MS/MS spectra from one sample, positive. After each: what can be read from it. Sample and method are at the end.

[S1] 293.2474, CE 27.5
55.0551 13 C4H7+
67.0551 100 C5H7+
69.0707 15 C5H9+
79.0549 23 C6H7+
81.0706 98 C6H9+
83.0861 10 C6H11+
91.0548 11 C7H7+
93.0705 22 C7H9+
95.0861 86 C7H11+
105.0702 11 C8H9+
107.0860 34 C8H11+
109.1016 34 C8H13+
119.0860 10 C9H11+
121.1014 13 C9H13+
123.1171 17 C9H15+
131.0858 10 C10H11+
275.2008 23
293.2472 22 C19H33O2+ precursor
Annotation: Tentatively the lipid FA 18:3 methyl ester (C19H32O2, [M+H]+). Estimated probability 0.59.

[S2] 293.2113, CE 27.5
55.0552 26 C4H7+
67.0551 40 C5H7+
79.0549 30 C6H7+
81.0706 68 C6H9+
85.0292 28 C4H5O2+
91.0548 29 C7H7+
93.0705 30 C7H9+
95.0861 50 C7H11+
105.0704 29 C8H9+
107.0860 45 C8H11+
109.1017 24 C8H13+
119.0859 20 C9H11+
133.1014 23 C10H13+
231.0804 25
247.0754 100
275.0703 99
275.2006 92 C18H27O2+ (H2O lost)
293.2111 29 C18H29O3+ precursor
Annotation: Ion formula C18H29O3+; adduct and structure open. Estimated probability 1.00.

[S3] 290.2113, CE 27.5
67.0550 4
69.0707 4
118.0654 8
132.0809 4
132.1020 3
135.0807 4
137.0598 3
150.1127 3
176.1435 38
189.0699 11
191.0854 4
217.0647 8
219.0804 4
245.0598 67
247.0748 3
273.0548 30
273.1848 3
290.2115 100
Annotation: Small ions: 135.0807 C9H11O+, 132.0809 C9H10N+, 118.0654 C8H8N+. No confident formula. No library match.

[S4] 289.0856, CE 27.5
81.0342 1 C5H5O+
127.0391 7
205.1012 2 C16H13+ (C3O3 lost)
215.0857 10 C17H11+ (C2H2O3 lost)
218.0727 2
233.0960 5 C17H13O+ (C2O2 lost)
242.0728 3
243.0806 33 C18H11O+ (CH2O2 lost)
244.0844 2
247.0753 1 C17H11O2+ (C2H2O lost)
261.0910 6 C18H13O2+ (CO lost)
271.0754 18 C19H11O2+ (H2O lost)
272.0801 1
289.0858 100 C19H13O3+ precursor
Annotation: Likely formula C19H12O3 ([M+H]+, ion C19H13O3+). Estimated probability 0.85.

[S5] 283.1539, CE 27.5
55.0551 14 C4H7+
57.0343 12 C3H5O+
67.0550 23 C5H7+
69.0705 11 C5H9+
79.0549 24 C6H7+
81.0706 23 C6H9+
91.0548 12 C7H7+
93.0704 38 C7H9+
95.0860 34 C7H11+
107.0494 11 C7H7O+
107.0860 23 C8H11+
121.1014 17 C9H13+
135.1169 36 C10H15+
145.1012 27 C11H13+
163.1118 58 C11H15O+
181.1219 13 C11H17O2+
227.1278 100 C12H19O4+ (C3H4O lost)
283.1536 42 C15H23O5+ precursor
Annotation: Likely formula C15H22O5 ([M+H]+, ion C15H23O5+). Estimated probability 0.81.

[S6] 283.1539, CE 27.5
55.0550 12 C4H7+
57.0344 13 C3H5O+
67.0551 19 C5H7+
79.0549 25 C6H7+
81.0706 22 C6H9+
83.0862 11 C6H11+
93.0704 39 C7H9+
95.0497 10 C6H7O+
95.0861 35 C7H11+
105.0701 10 C8H9+
107.0859 24 C8H11+
121.1013 13 C9H13+
135.1170 51 C10H15+
145.1012 27 C11H13+
163.1118 66 C11H15O+
181.1224 19 C11H17O2+
227.1278 100 C12H19O4+ (C3H4O lost)
283.1535 42 C15H23O5+ precursor
Annotation: Likely formula C15H22O5 ([M+H]+, ion C15H23O5+). Estimated probability 0.81.

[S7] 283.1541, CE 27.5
55.0551 12 C4H7+
57.0343 14 C3H5O+
67.0551 15 C5H7+
69.0708 11 C5H9+
79.0549 24 C6H7+
81.0705 21 C6H9+
93.0704 33 C7H9+
95.0861 38 C7H11+
107.0493 9 C7H7O+
107.0859 26 C8H11+
119.0858 12 C9H11+
121.1015 14 C9H13+
135.1170 43 C10H15+
145.1012 25 C11H13+
163.1118 53 C11H15O+
181.1226 14 C11H17O2+
227.1279 100 C12H19O4+ (C3H4O lost)
283.1536 46 C15H23O5+ precursor
Annotation: Likely formula C15H22O5 ([M+H]+, ion C15H23O5+). Estimated probability 0.81.

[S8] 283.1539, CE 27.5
55.0551 9 C4H7+
57.0344 10 C3H5O+
67.0550 15 C5H7+
79.0549 20 C6H7+
81.0706 19 C6H9+
93.0704 31 C7H9+
95.0496 8 C6H7O+
95.0861 36 C7H11+
107.0497 11 C7H7O+
107.0860 24 C8H11+
117.0701 11 C9H9+
121.1015 11 C9H13+
135.1169 43 C10H15+
145.1012 25 C11H13+
163.1118 54 C11H15O+
181.1223 15 C11H17O2+
227.1277 100 C12H19O4+ (C3H4O lost)
283.1538 36 C15H23O5+ precursor
Annotation: Likely formula C15H22O5 ([M+H]+, ion C15H23O5+). Estimated probability 0.81.

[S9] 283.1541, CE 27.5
55.0550 11 C4H7+
57.0344 11 C3H5O+
67.0550 15 C5H7+
79.0550 27 C6H7+
81.0706 22 C6H9+
93.0705 39 C7H9+
95.0861 41 C7H11+
105.0704 9 C8H9+
107.0859 26 C8H11+
117.0702 10 C9H9+
119.0857 11 C9H11+
121.1014 13 C9H13+
135.1169 53 C10H15+
145.1013 31 C11H13+
163.1119 59 C11H15O+
181.1219 12 C11H17O2+
227.1278 100 C12H19O4+ (C3H4O lost)
283.1540 42 C15H23O5+ precursor
Annotation: Likely formula C15H22O5 ([M+H]+, ion C15H23O5+). Estimated probability 0.81.

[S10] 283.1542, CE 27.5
55.0551 15 C4H7+
57.0343 12 C3H5O+
67.0549 15 C5H7+
69.0708 11 C5H9+
79.0550 29 C6H7+
81.0705 25 C6H9+
91.0548 12 C7H7+
93.0704 38 C7H9+
95.0861 31 C7H11+
107.0863 26 C8H11+
119.0859 11 C9H11+
121.1017 14 C9H13+
135.1170 37 C10H15+
145.1019 26 C11H13+
163.1117 51 C11H15O+
181.1228 17 C11H17O2+
227.1280 100 C12H19O4+ (C3H4O lost)
283.1548 46 C15H23O5+ precursor
Annotation: Likely formula C15H22O5 ([M+H]+, ion C15H23O5+). Estimated probability 0.81.

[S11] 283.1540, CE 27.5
55.0551 9 C4H7+
57.0345 10 C3H5O+
67.0551 14 C5H7+
79.0550 21 C6H7+
81.0706 16 C6H9+
91.0548 7 C7H7+
93.0705 31 C7H9+
95.0861 31 C7H11+
107.0496 8 C7H7O+
107.0861 23 C8H11+
117.0704 8 C9H9+
121.1015 12 C9H13+
135.1170 39 C10H15+
145.1013 24 C11H13+
163.1119 54 C11H15O+
181.1225 15 C11H17O2+
227.1280 100 C12H19O4+ (C3H4O lost)
283.1541 31 C15H23O5+ precursor
Annotation: Likely formula C15H22O5 ([M+H]+, ion C15H23O5+). Estimated probability 0.81.

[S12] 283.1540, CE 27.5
55.0551 9 C4H7+
57.0343 10 C3H5O+
67.0551 15 C5H7+
79.0549 22 C6H7+
81.0706 21 C6H9+
83.0861 9 C6H11+
93.0704 34 C7H9+
95.0861 37 C7H11+
107.0497 8 C7H7O+
107.0860 24 C8H11+
119.0858 9 C9H11+
121.1014 12 C9H13+
135.1169 48 C10H15+
145.1013 27 C11H13+
163.1118 58 C11H15O+
181.1223 13 C11H17O2+
227.1278 100 C12H19O4+ (C3H4O lost)
283.1537 36 C15H23O5+ precursor
Annotation: Likely formula C15H22O5 ([M+H]+, ion C15H23O5+). Estimated probability 0.81.

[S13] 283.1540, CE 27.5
55.0551 10 C4H7+
57.0344 11 C3H5O+
67.0550 13 C5H7+
79.0549 23 C6H7+
81.0706 17 C6H9+
83.0862 9 C6H11+
91.0549 9 C7H7+
93.0704 33 C7H9+
95.0861 32 C7H11+
107.0860 24 C8H11+
119.0858 9 C9H11+
121.1014 11 C9H13+
135.1169 40 C10H15+
145.1012 26 C11H13+
163.1118 53 C11H15O+
181.1224 14 C11H17O2+
227.1278 100 C12H19O4+ (C3H4O lost)
283.1539 37 C15H23O5+ precursor
Annotation: Likely formula C15H22O5 ([M+H]+, ion C15H23O5+). Estimated probability 0.81.

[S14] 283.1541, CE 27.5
55.0551 19 C4H7+
67.0550 28 C5H7+
79.0549 40 C6H7+
81.0341 32 C5H5O+
81.0704 28 C6H9+
83.0499 23 C5H7O+
91.0548 18 C7H7+
93.0704 42 C7H9+
95.0860 34 C7H11+
107.0495 35 C7H7O+
107.0858 30 C8H11+
135.1168 46 C10H15+
145.1013 32 C11H13+
153.1274 18 C10H17O+
163.1118 68 C11H15O+
181.1223 22 C11H17O2+
227.1279 100 C12H19O4+ (C3H4O lost)
283.1540 75 C15H23O5+ precursor
Annotation: Likely formula C15H22O5 ([M+H]+, ion C15H23O5+). Estimated probability 0.81.

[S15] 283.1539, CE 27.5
55.0551 11 C4H7+
57.0344 12 C3H5O+
67.0551 17 C5H7+
79.0550 26 C6H7+
81.0706 19 C6H9+
91.0548 10 C7H7+
93.0704 40 C7H9+
95.0861 36 C7H11+
107.0496 10 C7H7O+
107.0860 27 C8H11+
119.0859 9 C9H11+
121.1014 14 C9H13+
135.1170 42 C10H15+
145.1012 30 C11H13+
163.1118 63 C11H15O+
181.1222 14 C11H17O2+
227.1278 100 C12H19O4+ (C3H4O lost)
283.1540 40 C15H23O5+ precursor
Annotation: Likely formula C15H22O5 ([M+H]+, ion C15H23O5+). Estimated probability 0.81.

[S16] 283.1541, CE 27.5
57.0344 9 C3H5O+
67.0551 14 C5H7+
79.0550 23 C6H7+
81.0707 21 C6H9+
91.0550 9 C7H7+
93.0704 34 C7H9+
95.0861 37 C7H11+
107.0496 9 C7H7O+
107.0860 26 C8H11+
117.0704 9 C9H9+
119.0861 10 C9H11+
121.1016 11 C9H13+
135.1170 46 C10H15+
145.1011 27 C11H13+
163.1118 56 C11H15O+
181.1220 13 C11H17O2+
227.1279 100 C12H19O4+ (C3H4O lost)
283.1537 42 C15H23O5+ precursor
Annotation: Likely formula C15H22O5 ([M+H]+, ion C15H23O5+). Estimated probability 0.81.

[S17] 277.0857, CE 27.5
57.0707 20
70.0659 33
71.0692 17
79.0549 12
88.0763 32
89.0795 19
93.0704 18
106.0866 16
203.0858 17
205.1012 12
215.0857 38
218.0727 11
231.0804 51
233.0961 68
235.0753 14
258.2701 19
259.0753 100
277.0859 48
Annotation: Neutral losses: H2O to 259.0753, CO2 to 233.0961, CH2O2 to 231.0804, C2H2O3 to 203.0858. Small ions: 106.0866 C4H12NO2+, 93.0704 C7H9+, 88.0763 C4H10NO+, 79.0549 C6H7+. Candidate ion formulas, none certain: C10H17N2O5S+, score 0.37. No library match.

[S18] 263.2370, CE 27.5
55.0551 15 C4H7+
67.0551 84 C5H7+
69.0707 15 C5H9+
79.0550 19 C6H7+
81.0706 100 C6H9+
83.0862 15 C6H11+
91.0548 16 C7H7+
93.0705 22 C7H9+
95.0861 83 C7H11+
107.0860 13 C8H11+
109.1016 42 C8H13+
121.1015 16 C9H13+
123.1172 21 C9H15+
133.1013 16 C10H13+
161.1327 12 C12H17+
165.1641 13 C12H21+ (C6H10O lost)
245.2266 41 C18H29+ (H2O lost)
263.2371 96 C18H31O+ precursor
Annotation: Ion formula C18H31O+; adduct and structure open. Estimated probability 1.00.

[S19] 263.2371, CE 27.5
55.0551 13 C4H7+
57.0707 12 C4H9+
67.0551 85 C5H7+
69.0707 16 C5H9+
79.0549 20 C6H7+
81.0706 100 C6H9+
83.0861 14 C6H11+
91.0547 17 C7H7+
93.0704 19 C7H9+
95.0861 85 C7H11+
107.0859 14 C8H11+
109.1015 44 C8H13+
119.0858 12 C9H11+
121.1014 19 C9H13+
123.1172 20 C9H15+
133.1012 15 C10H13+
245.2265 39 C18H29+ (H2O lost)
263.2370 93 C18H31O+ precursor
Annotation: Ion formula C18H31O+; adduct and structure open. Likely class: Fatty Acyls. Estimated probability 1.00.

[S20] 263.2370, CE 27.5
55.0551 14 C4H7+
57.0708 13 C4H9+
67.0551 92 C5H7+
69.0707 16 C5H9+
79.0549 22 C6H7+
81.0706 100 C6H9+
83.0863 15 C6H11+
91.0548 16 C7H7+
93.0704 25 C7H9+
95.0861 85 C7H11+
107.0860 16 C8H11+
109.1016 44 C8H13+
121.1013 17 C9H13+
123.1171 19 C9H15+
133.1012 14 C10H13+
165.1641 14 C12H21+ (C6H10O lost)
245.2266 42 C18H29+ (H2O lost)
263.2371 95 C18H31O+ precursor
Annotation: Ion formula C18H31O+; adduct and structure open. Estimated probability 1.00.

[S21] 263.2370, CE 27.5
55.0551 18 C4H7+
67.0551 86 C5H7+
69.0708 21 C5H9+
79.0549 20 C6H7+
81.0706 100 C6H9+
83.0862 15 C6H11+
91.0547 21 C7H7+
93.0704 24 C7H9+
95.0861 90 C7H11+
107.0858 15 C8H11+
109.1016 45 C8H13+
119.0861 12 C9H11+
121.1016 18 C9H13+
123.1170 22 C9H15+
133.1014 18 C10H13+
161.1327 14 C12H17+
245.2265 41 C18H29+ (H2O lost)
263.2372 89 C18H31O+ precursor
Annotation: Ion formula C18H31O+; adduct and structure open. Estimated probability 1.00.

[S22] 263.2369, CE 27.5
67.0550 76 C5H7+
79.0549 25 C6H7+
81.0706 100 C6H9+
83.0862 16 C6H11+
91.0548 21 C7H7+
93.0706 26 C7H9+
95.0861 95 C7H11+
105.0703 17 C8H9+
107.0860 22 C8H11+
109.1017 44 C8H13+
119.0856 18 C9H11+
121.1013 24 C9H13+
123.1169 23 C9H15+
133.1014 23 C10H13+
147.1169 15 C11H15+
175.1481 15 C13H19+ (C5H12O lost)
245.2266 43 C18H29+ (H2O lost)
263.2370 87 C18H31O+ precursor
Annotation: Ion formula C18H31O+; adduct and structure open. Estimated probability 1.00.

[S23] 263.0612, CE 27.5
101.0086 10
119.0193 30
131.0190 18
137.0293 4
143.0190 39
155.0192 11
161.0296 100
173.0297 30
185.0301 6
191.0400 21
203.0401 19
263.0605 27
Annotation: Neutral losses: C2H4O2 to 203.0401, C5H8O4 to 131.0190. No confident formula. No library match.

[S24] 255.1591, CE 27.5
55.0551 26 C4H7+
57.0344 45 C3H5O+
67.0551 70 C5H7+
69.0707 29 C5H9+
79.0549 61 C6H7+
81.0706 41 C6H9+
91.0547 24 C7H7+
93.0705 64 C7H9+
95.0860 19 C7H11+
97.0653 25 C6H9O+
97.1017 18 C7H13+
98.9847 27
107.0860 51 C8H11+
109.1016 18 C8H13+
135.1169 100 C10H15+
145.1011 17 C11H13+
181.1222 24 C11H17O2+ (C3H6O2 lost)
255.1582 64 C14H23O4+ precursor
Annotation: Likely formula C14H22O4 ([M+H]+, ion C14H23O4+). Estimated probability 0.72.

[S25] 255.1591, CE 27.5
55.0551 20 C4H7+
57.0344 44 C3H5O+
67.0551 73 C5H7+
69.0707 21 C5H9+
79.0549 65 C6H7+
81.0706 34 C6H9+
83.0498 23 C5H7O+
91.0548 25 C7H7+
93.0704 75 C7H9+
97.0653 23 C6H9O+
97.1016 15 C7H13+
107.0859 47 C8H11+
121.1015 12 C9H13+
135.1169 100 C10H15+
145.1013 19 C11H13+
163.1118 15 C11H15O+ (C3H8O3 lost)
181.1224 16 C11H17O2+ (C3H6O2 lost)
255.1583 91 C14H23O4+ precursor
Annotation: Likely formula C14H22O4 ([M+H]+, ion C14H23O4+). Estimated probability 0.72.

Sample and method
Species named by the depositors: Musa balbisiana
Instrument: Q Exactive
Study: Reference metabolome of Musa balbisiana, several tissues, redundant spectra removed
